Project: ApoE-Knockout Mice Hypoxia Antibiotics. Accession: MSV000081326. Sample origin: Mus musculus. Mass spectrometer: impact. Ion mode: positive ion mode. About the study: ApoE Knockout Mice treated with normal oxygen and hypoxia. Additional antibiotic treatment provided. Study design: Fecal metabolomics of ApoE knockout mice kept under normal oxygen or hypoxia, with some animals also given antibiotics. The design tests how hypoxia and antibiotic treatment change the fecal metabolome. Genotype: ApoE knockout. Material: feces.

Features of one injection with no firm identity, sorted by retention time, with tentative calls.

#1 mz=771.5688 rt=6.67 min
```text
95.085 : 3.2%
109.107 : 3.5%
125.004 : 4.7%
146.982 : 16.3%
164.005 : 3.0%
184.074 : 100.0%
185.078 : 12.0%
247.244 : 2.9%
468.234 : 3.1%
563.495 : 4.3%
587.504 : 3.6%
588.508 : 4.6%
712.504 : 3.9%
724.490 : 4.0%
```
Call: Ion formula probably C43H81NO8P+.

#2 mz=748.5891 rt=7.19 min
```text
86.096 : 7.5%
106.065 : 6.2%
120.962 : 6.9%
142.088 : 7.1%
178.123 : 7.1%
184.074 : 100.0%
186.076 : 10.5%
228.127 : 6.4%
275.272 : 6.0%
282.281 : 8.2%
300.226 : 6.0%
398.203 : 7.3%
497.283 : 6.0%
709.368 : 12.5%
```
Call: A weak lead: PC 33:0, C41H82NO8P, [M+H]+. This scan alone may not settle the call. (p = 0.67).
Fragment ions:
m/z 282.281 C18H36NO+
m/z 184.074 C5H15NO4P+
m/z 178.123 C11H16NO+
m/z 106.065 C7H8N+
m/z 86.096 C5H12N+

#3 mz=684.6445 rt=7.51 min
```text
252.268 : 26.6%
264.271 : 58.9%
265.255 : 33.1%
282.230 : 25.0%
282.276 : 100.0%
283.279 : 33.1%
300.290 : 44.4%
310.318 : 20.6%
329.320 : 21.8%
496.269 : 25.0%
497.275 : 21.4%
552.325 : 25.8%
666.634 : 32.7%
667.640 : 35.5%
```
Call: Mass differences fit H2O to 666.634. No confident formula. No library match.
